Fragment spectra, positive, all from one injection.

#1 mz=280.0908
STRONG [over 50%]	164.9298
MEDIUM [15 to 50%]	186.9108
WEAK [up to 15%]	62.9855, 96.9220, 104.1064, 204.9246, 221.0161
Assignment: Composition C8H20NNaO6P+; not identified further. Some main peaks are unassigned, so the spectrum may be mixed. Retention 14 s.

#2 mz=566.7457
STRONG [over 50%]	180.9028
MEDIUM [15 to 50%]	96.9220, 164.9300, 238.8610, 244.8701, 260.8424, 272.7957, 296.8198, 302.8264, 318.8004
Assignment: Reads as inorganic or metal-containing ion. Confidence 0.80. Retention 15 s.

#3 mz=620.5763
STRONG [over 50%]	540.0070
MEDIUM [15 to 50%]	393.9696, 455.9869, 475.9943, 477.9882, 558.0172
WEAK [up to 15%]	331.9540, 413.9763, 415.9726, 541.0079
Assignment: Reads as inorganic or metal-containing ion. Confidence 0.80. Retention 17 s.

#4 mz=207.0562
STRONG [over 50%]	125.0147 [C7H6Cl+ (loss of C5H6O)]
MEDIUM [15 to 50%]	127.0120, 129.0684 [C10H9+ (loss of C2H3ClO)], 151.0298 [C9H8Cl+ (loss of C3H4O)], 165.0099 [C9H6ClO+ (loss of C3H6)]
WEAK [up to 15%]	128.0618, 138.9943 [C7H4ClO+ (loss of C5H8)], 141.0093 [C7H6ClO+ (loss of C5H6)], 153.0682 [C12H9+ (loss of H3ClO)], 154.0773
Assignment: Best ion formula, uncertain: C12H12ClO+. This ion alone may not settle the call. Confidence 0.88. Retention 164 s.

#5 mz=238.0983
STRONG [over 50%]	125.0148 [C7H6Cl+ chlorobenzyl]
MEDIUM [15 to 50%]	127.0114, 179.0616 [C11H12Cl+ (loss of C2H5NO)]
WEAK [up to 15%]	126.0180, 151.0301 [C9H8Cl+ (loss of C4H9NO)], 152.0271 [C8H7ClN+ (loss of C5H10O)], 154.0772, 163.0304 [C10H8Cl+ (loss of C3H9NO)], 207.0564 [C12H12ClO+ (loss of CH5N)], 220.0877 [C13H15ClN+ (loss of H2O)]
Assignment: [M+H]+ of C13H16ClNO, probably Ketamine, CNC1(c2ccccc2Cl)CCCCC1=O. Confidence 0.85. Retention 170 s.
Ranked candidates for C13H16ClNO [M+H]+: Ketamine, CNC1(c2ccccc2Cl)CCCCC1=O (85%); 1-(2-chlorophenyl)-2-methyliminocyclohexan-1-ol, CN=C1CCCCC1(O)c1ccccc1Cl (5%); other (10%)

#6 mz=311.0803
STRONG [over 50%]	156.0759 [C6H10N3O2+]
MEDIUM [15 to 50%]	108.0439 [C6H6NO+], 156.0103 [C6H6NO2S+]
WEAK [up to 15%]	92.0495 [C6H6N+], 154.0605 [C6H8N3O2+], 157.0790, 173.0567, 218.0224 [C6H8N3O4S+ (loss of C6H7N)], 245.1018 [C12H13N4O2+ (loss of H2O2S)], 311.0782 [C12H15N4O4S+ precursor]
Assignment: [M+H]+ of C12H14N4O4S, probably Sulfadimethoxine, COc1cc(NS(=O)(=O)c2ccc(N)cc2)nc(OC)n1. Likely class: Benzene and substituted derivatives. Confidence 0.79. Retention 233 s.
Ranked candidates for C12H14N4O4S [M+H]+: Sulfadimethoxine, COc1cc(NS(=O)(=O)c2ccc(N)cc2)nc(OC)n1 (79%); sulphamoprine, COc1cc(OC)nc(NS(=O)(=O)c2ccc(N)cc2)n1 (9%); Sulfadoxine, COc1ncnc(NS(=O)(=O)c2ccc(N)cc2)c1OC (5%); other (7%)

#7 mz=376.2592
STRONG [over 50%]	376.2589 [C21H34N3O3+ precursor]
MEDIUM [15 to 50%]	209.1279 [C11H17N2O2+], 292.2011 [C16H26N3O2+ (loss of C5H8O)], 302.1854 [C17H24N3O2+ (loss of C4H10O)]
WEAK [up to 15%]	125.0708 [C6H9N2O+], 208.1433 [C11H18N3O+], 218.1279 [C12H16N3O+], 275.1756 [C16H23N2O2+], 293.1880, 303.1891
Assignment: [M+H]+ of C21H33N3O3, probably CC(C)(C)C(=O)Nc1cc(NC(=O)C(C)(C)C)cc(NC(=O)C(C)(C)C)c1. Likely class: Benzene and substituted derivatives. Confidence 0.71. Retention 335 s.
Ranked candidates for C21H33N3O3 [M+H]+: CC(C)(C)C(=O)Nc1cc(NC(=O)C(C)(C)C)cc(NC(=O)C(C)(C)C)c1 (71%); other (29%)

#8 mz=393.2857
STRONG [over 50%]	376.2596 [C21H34N3O3+ (loss of NH3)]
MEDIUM [15 to 50%]	377.2628
WEAK [up to 15%]	209.1267 [C11H17N2O2+], 218.1293, 275.1733, 292.2009 [C16H26N3O2+], 293.1854 [C16H25N2O3+], 302.1849, 303.1891, 378.2629
Assignment: Tentatively CC(C)(C)C(=O)Nc1cc(NC(=O)C(C)(C)C)cc(NC(=O)C(C)(C)C)c1 (C21H33N3O3, [M+NH4]+). Confidence 0.67. Retention 336 s.
Ranked candidates for C21H33N3O3 [M+NH4]+: CC(C)(C)C(=O)Nc1cc(NC(=O)C(C)(C)C)cc(NC(=O)C(C)(C)C)c1 (67%); N-[3,5-bis(2-methylbutanoylamino)phenyl]-2-methylbutanamide, CCC(C)C(=O)Nc1cc(NC(=O)C(C)CC)cc(NC(=O)C(C)CC)c1 (5%); other (28%)

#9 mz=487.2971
STRONG [over 50%]	319.1086 [C17H20O4P+], 375.1721 [C21H28O4P+]
MEDIUM [15 to 50%]	263.0453 [C13H12O4P+], 320.1102, 376.1760
WEAK [up to 15%]	133.0974, 264.0503, 377.1826, 431.2340 [C25H36O4P+ (loss of C4H8)], 432.2336
Assignment: Tentatively CC(C)(C)c1cc2c(c(C(C)(C)C)c1)OP(=O)(O)Oc1c(cc(C(C)(C)C)cc1C(C)(C)C)C2 (C29H43O4P, [M+H]+). Likely class: Organic phosphoric acids and derivatives. Confidence 0.58. Retention 462 s.
Ranked candidates for C29H43O4P [M+H]+: CC(C)(C)c1cc2c(c(C(C)(C)C)c1)OP(=O)(O)Oc1c(cc(C(C)(C)C)cc1C(C)(C)C)C2 (58%); other (42%)

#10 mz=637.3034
STRONG [over 50%]	581.2444 [C29H43O8P2+ (loss of C4H8)]
MEDIUM [15 to 50%]	337.0240, 393.0854 [C15H23O8P2+], 525.1797 [C25H35O8P2+], 582.2462, 637.3030 [C33H51O8P2+ precursor]
WEAK [up to 15%]	147.1154 [C11H15+], 394.0881, 469.1163 [C21H27O8P2+], 526.1826
Assignment: Best ion formula, uncertain: C33H51O8P2+. Confidence 0.58. Retention 498 s.
Ranked candidates for C33H50O8P2 [M+H]+: CC(C)(C)c1ccc(OP2(=O)OCC3(CO2)COP(=O)(Oc2ccc(C(C)(C)C)cc2C(C)(C)C)OC3)c(C(C)(C)C)c1 (47%); other (53%)

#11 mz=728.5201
STRONG [over 50%]	184.0723
MEDIUM [15 to 50%]	146.9817 [C2H5NaO4P+], 669.4465 [C35H67NaO8P+ (loss of C3H9N)], 728.5190 [C38H76NNaO8P+ precursor]
WEAK [up to 15%]	185.0760, 523.4708, 524.4763, 545.4542, 546.4577, 670.4506
Assignment: Best ion formula, uncertain: C38H76NNaO8P+. Likely class: Glycerophospholipids. Confidence 0.87. Retention 551 s.

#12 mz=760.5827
STRONG [over 50%]	184.0722 [C5H15NO4P+]
WEAK [up to 15%]	185.0759, 476.3121 [C24H47NO6P+], 477.3143, 478.3287 [C24H49NO6P+], 479.3313, 496.2302, 549.4882 [C35H65O4+], 758.5726, 760.5843 [C42H83NO8P+ precursor]
Assignment: Likely formula C42H82NO8P ([M+H]+, ion C42H83NO8P+). Likely class: Glycerophospholipids. Confidence 0.95. Retention 565 s.

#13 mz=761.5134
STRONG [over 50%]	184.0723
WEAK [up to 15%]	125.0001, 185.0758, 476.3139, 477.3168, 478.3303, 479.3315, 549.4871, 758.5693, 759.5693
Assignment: Probably PS 34:2, C40H74NO10P, as [M+H]+. The selected precursor is its M+1 isotope peak. Confidence 0.84. Retention 573 s.

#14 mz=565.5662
STRONG [over 50%]	282.2779 [C18H36NO+], 310.3105 [C20H40NO+]
MEDIUM [15 to 50%]	281.2946 [C18H37N2+], 283.2822, 299.3045 [C18H39N2O+], 311.3136, 327.3364 [C20H43N2O+]
WEAK [up to 15%]	300.3091, 309.3269 [C20H41N2+], 565.5654 [C36H73N2O2+ precursor]
Assignment: Likely N-[2-(hexadecanoylamino)ethyl]octadecanamide, CCCCCCCCCCCCCCCCCC(=O)NCCNC(=O)CCCCCCCCCCCCCCC or a close isomer (C36H72N2O2, [M+H]+). Likely class: Fatty Acyls. Confidence 0.73. Retention 578 s.
Ranked candidates for C36H72N2O2 [M+H]+: N-[2-(hexadecanoylamino)ethyl]octadecanamide, CCCCCCCCCCCCCCCCCC(=O)NCCNC(=O)CCCCCCCCCCCCCCC (73%); other (27%)

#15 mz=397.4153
STRONG [over 50%]	186.2201 [C12H28N+], 397.4140 [C25H53N2O+ precursor]
WEAK [up to 15%]	130.9988, 158.1922, 163.0145, 174.9881, 184.0759, 184.9824, 187.2225, 190.9973
Assignment: Likely formula C25H52N2O ([M+H]+, ion C25H53N2O+). This scan alone may not settle the call. Confidence 0.92. Retention 587 s.
Ranked candidates for C25H52N2O [M+H]+: 1,3-didodecylurea, CCCCCCCCCCCCNC(=O)NCCCCCCCCCCCC (44%); other (56%)

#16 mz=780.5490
STRONG [over 50%]	184.0723
MEDIUM [15 to 50%]	146.9805 [C2H5NaO4P+], 597.4857, 721.4755 [C39H71NaO8P+ (loss of C3H9N)], 780.5516 [C42H80NNaO8P+ precursor]
WEAK [up to 15%]	185.0773, 575.5032, 598.4886, 722.4792, 723.4810
Assignment: Best ion formula, uncertain: C42H80NNaO8P+. Likely class: Glycerophospholipids. Confidence 0.62. Retention 592 s.

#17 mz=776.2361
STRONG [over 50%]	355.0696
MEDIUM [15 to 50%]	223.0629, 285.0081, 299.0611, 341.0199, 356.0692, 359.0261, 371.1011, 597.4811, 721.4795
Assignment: Reads as siloxane background ion. Confidence 0.95. Retention 603 s.

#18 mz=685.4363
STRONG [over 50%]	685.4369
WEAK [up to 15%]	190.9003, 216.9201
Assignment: Best ion formula, uncertain: C42H63NaO4P+. This ion alone may not settle the call. Retention 684 s.

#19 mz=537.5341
STRONG [over 50%]	282.2786 [C18H36NO+]
MEDIUM [15 to 50%]	283.2815, 299.3042 [C18H39N2O+]
WEAK [up to 15%]	281.2947 [C18H37N2+], 300.3090, 310.3082, 336.8023, 408.7820, 426.7938, 537.5391 [C34H69N2O2+ precursor]
Assignment: Tentatively N-[2-(hexadecanoylamino)ethyl]hexadecanamide, CCCCCCCCCCCCCCCC(=O)NCCNC(=O)CCCCCCCCCCCCCCC or a related isomer (C34H68N2O2, [M+H]+). Likely class: Fatty Acyls. This scan alone may not settle the call. Confidence 0.67. Retention 685 s.
Ranked candidates for C34H68N2O2 [M+H]+: N-[2-(hexadecanoylamino)ethyl]hexadecanamide, CCCCCCCCCCCCCCCC(=O)NCCNC(=O)CCCCCCCCCCCCCCC (67%); other (33%)

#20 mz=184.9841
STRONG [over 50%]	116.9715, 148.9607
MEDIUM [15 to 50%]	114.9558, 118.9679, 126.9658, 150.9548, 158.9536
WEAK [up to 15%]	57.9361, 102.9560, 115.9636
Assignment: Reads as inorganic or metal-containing ion. Confidence 0.80. Retention 703 s.

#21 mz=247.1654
STRONG [over 50%]	124.0860 [C6H10N3+]
MEDIUM [15 to 50%]	148.0854 [C8H10N3+ (loss of C4H9N3)]
WEAK [up to 15%]	90.9786, 107.0594, 125.0883, 149.0887, 165.1127 [C8H13N4+ (loss of C4H6N2)], 189.1123 [C10H13N4+ (loss of C2H6N2)]
Assignment: Best ion formula, uncertain: C12H19N6+. Confidence 0.74. Retention 727 s.

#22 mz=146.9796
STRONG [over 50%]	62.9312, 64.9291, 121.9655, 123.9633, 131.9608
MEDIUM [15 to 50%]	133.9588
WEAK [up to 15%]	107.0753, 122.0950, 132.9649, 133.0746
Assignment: Reads as inorganic or metal-containing ion. Confidence 0.80. Retention 729 s.

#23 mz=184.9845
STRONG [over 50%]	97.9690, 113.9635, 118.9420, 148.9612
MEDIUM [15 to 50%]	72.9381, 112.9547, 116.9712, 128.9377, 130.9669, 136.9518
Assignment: Reads as inorganic or metal-containing ion. Confidence 0.80. Retention 736 s.

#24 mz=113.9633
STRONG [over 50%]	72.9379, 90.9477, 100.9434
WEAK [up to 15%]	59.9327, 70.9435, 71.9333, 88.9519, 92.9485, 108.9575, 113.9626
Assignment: Reads as inorganic or metal-containing ion. Confidence 0.80. Retention 739 s.

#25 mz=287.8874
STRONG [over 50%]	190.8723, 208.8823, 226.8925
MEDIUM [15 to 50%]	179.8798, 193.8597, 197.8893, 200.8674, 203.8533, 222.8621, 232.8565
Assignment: Reads as inorganic or metal-containing ion. Confidence 0.80. Retention 739 s.

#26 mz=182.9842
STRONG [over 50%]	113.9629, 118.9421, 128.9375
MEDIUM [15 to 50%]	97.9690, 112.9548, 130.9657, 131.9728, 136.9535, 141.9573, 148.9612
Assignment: Reads as inorganic or metal-containing ion. Confidence 0.80. Retention 743 s.

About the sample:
Source: Mus musculus
Acquired on: maXis
Preparation in this study: Standard methanol extraction; Bruker maXis Impact, C18 reversed-phase UHPLC, positive-mode LC-MS/MS, 12 min gradient, 5 uL injection.
Study design: Untargeted LC-MS/MS metabolomics of mouse samples in a study of e-cigarette vapor exposure.
Method: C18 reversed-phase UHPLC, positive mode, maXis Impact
Extract: methanol
Title: SEED - - E-cig
Keywords: E-cig vapor, mouse, untargeted, metabolome
